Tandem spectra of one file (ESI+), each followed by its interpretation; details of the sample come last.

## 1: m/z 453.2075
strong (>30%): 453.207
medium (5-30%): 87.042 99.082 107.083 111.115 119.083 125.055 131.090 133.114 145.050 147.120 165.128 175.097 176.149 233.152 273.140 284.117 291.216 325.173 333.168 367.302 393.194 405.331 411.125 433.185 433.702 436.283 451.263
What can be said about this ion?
By mass alone: 165.128 C11H17O+. Observed at 4.7 min.

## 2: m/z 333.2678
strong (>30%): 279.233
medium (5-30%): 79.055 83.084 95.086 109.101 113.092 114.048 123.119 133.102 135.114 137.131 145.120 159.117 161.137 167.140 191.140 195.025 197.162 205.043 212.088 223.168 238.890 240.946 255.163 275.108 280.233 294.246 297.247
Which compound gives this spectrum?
Precursor loses 2 H2O to 297.247. By mass alone: 133.102 C10H13+, 109.101 C8H13+, 95.086 C7H11+, 79.055 C6H7+. Observed at 4.8 min.

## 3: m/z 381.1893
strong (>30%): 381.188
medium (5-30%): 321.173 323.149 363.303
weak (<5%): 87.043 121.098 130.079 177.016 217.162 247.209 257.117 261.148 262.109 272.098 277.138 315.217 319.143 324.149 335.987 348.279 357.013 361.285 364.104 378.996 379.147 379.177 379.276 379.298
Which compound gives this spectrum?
Best ion formula, uncertain: C18H30NaO7+. Observed at 4.8 min.

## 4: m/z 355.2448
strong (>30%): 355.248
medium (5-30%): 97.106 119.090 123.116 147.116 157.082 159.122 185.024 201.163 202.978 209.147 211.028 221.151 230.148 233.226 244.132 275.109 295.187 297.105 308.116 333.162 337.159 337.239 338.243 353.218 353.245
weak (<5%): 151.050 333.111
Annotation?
Best ion formula, uncertain: C18H36NaO5+. This ion alone may not settle the call. Observed at 4.8 min.

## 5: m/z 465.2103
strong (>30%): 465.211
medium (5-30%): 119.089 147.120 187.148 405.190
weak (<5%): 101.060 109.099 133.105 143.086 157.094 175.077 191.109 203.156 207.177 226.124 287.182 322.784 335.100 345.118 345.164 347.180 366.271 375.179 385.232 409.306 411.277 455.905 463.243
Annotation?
Best ion formula, uncertain: C22H34NaO9+. A better scan would help confirm this. Observed at 4.8 min.

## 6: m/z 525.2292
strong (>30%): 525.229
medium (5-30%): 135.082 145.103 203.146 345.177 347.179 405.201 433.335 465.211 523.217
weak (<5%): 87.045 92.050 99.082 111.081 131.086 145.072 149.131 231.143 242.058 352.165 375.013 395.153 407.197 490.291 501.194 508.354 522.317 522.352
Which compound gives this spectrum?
Best ion formula, uncertain: C24H38NaO11+. A better scan would help confirm this. Observed at 4.8 min.

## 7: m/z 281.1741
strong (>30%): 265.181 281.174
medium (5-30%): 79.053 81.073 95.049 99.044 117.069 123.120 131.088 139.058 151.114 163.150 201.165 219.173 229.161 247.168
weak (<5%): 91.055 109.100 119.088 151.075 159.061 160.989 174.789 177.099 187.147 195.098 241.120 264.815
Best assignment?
Best ion formula, uncertain: C14H26NaO4+. A better scan would help confirm this. Much of the strong signal is not assigned to this ion. Observed at 4.9 min.

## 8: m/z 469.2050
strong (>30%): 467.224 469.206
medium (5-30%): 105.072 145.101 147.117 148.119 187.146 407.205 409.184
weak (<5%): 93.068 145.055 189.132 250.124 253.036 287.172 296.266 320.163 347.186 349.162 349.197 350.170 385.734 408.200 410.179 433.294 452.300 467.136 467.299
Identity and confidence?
Best ion formula, uncertain: C21H34NaO10+. A better scan would help confirm this. (p = 0.78). Observed at 4.9 min.
Peak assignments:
- 145.101 C11H13+
- 147.117 C11H15+
- 253.036 C11H9O7+
- 347.186 C20H27O5+
- 349.162 C17H26NaO6+
- 407.205 C20H32NaO7+ loss of CH2O3
- 409.184 C19H30NaO8+ loss of C2H4O2
- 469.206 precursor

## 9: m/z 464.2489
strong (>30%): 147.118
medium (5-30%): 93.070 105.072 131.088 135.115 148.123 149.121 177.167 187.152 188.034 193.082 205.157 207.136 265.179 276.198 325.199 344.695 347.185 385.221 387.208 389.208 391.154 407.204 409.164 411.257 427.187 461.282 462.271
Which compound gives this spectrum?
Best ion formula, uncertain: C21H38NO10+. A better scan would help confirm this. Much of the strong signal is not assigned to this ion. Observed at 4.9 min.

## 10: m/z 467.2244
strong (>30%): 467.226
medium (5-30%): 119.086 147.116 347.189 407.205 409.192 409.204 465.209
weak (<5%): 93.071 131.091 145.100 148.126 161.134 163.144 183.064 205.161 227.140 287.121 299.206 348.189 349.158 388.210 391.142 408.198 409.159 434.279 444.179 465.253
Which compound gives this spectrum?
Best ion formula, uncertain: C22H36NaO9+. A better scan would help confirm this. Observed at 4.9 min.

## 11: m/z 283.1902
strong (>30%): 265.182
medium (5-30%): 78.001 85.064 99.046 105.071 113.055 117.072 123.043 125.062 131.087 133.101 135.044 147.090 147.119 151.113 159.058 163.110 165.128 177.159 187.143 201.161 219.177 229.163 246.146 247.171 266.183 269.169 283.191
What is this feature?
Best ion formula, uncertain: C16H27O4+. (p = 0.82). Observed at 4.9 min.
Peak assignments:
- 85.064 C5H9O+
- 131.087 C10H11+
- 133.101 C10H13+
- 135.044 C8H7O2+
- 165.128 C11H17O+
- 247.171 C16H23O2+ loss of 2 H2O
- 265.182 C16H25O3+ loss of H2O
- 283.191 precursor

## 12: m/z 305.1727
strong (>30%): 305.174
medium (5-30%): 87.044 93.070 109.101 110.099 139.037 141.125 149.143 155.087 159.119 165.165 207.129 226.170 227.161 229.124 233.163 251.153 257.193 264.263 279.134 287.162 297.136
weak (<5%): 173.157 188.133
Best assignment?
Best ion formula, uncertain: C16H26NaO4+. This ion alone may not settle the call. Observed at 4.9 min.

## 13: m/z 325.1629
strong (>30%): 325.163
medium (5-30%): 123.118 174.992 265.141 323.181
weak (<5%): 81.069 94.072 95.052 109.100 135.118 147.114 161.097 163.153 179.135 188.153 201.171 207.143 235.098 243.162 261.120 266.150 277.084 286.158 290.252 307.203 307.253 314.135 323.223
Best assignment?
Best ion formula, uncertain: C15H26NaO6+. Observed at 4.9 min.

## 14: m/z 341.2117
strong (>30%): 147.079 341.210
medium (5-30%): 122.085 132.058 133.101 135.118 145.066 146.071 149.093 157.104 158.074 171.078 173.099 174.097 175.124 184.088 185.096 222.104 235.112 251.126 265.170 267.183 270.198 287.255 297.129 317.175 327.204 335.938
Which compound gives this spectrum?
Best ion formula, uncertain: C22H29O3+. Much of the strong signal is not assigned to this ion. Observed at 4.9 min.

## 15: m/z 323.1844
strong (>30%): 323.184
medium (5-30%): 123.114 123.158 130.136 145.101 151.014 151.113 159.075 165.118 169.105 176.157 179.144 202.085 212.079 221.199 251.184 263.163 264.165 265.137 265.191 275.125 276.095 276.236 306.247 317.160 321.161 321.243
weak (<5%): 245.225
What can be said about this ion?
Best ion formula, uncertain: C16H28NaO5+. A better scan would help confirm this. Observed at 5.0 min.

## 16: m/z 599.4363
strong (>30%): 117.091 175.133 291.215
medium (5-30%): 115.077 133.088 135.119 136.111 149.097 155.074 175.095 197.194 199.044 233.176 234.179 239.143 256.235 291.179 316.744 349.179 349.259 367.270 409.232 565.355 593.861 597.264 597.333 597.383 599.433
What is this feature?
Tentatively PPG (10), CC(O)COC(C)COC(C)COC(C)COC(C)COC(C)COC(C)COC(C)COC(C)COC(C)CO (C30H62O11, [M+H]+). Likely class: Organooxygen compounds. (p = 0.60). Observed at 5.0 min.
Peak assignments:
- 117.091 C6H13O2+
- 149.097 C10H13O+
- 175.133 C9H19O3+
- 233.176 C12H25O4+
- 239.143 C17H19O+
- 349.259 C18H37O6+
- 367.270 C18H39O7+
- 599.433 precursor
Candidates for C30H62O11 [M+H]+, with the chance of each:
- PPG (10), CC(O)COC(C)COC(C)COC(C)COC(C)COC(C)COC(C)COC(C)COC(C)COC(C)CO, p=0.60
- CC(O)COC(C)COC(C)COC(C)COC(C)COCC(C)OCC(C)OCC(C)OCC(C)OCC(C)O, p=0.14
- something else, p=0.26

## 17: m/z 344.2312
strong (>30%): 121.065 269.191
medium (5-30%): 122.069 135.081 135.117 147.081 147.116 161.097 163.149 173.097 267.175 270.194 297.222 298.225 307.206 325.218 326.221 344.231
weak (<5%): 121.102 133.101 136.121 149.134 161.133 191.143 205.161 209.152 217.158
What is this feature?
By mass alone: 163.149 C12H19+, 147.116 C11H15+, 135.117 C10H15+, 135.081 C9H11O+, 121.065 C8H9O+. Observed at 5.0 min.

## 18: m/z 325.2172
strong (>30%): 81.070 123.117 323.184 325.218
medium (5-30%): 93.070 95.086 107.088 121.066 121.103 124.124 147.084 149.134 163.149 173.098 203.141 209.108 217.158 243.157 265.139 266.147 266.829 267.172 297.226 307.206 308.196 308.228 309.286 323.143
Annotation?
Best ion formula, uncertain: C22H29O2+. Observed at 5.0 min.

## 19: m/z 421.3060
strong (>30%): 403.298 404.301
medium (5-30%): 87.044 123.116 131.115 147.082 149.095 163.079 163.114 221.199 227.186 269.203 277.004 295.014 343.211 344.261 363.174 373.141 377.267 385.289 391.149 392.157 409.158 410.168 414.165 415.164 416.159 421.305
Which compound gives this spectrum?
Best ion formula, uncertain: C24H41N2O4+. A better scan would help confirm this. Observed at 5.0 min.

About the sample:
Organism: Homo sapiens
Mass spectrometer: maXis
Study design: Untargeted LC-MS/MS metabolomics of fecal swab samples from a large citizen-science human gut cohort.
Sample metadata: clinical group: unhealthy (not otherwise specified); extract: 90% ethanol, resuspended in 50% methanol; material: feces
Data set: AmericanGut3K dataset
Keywords: Fecal
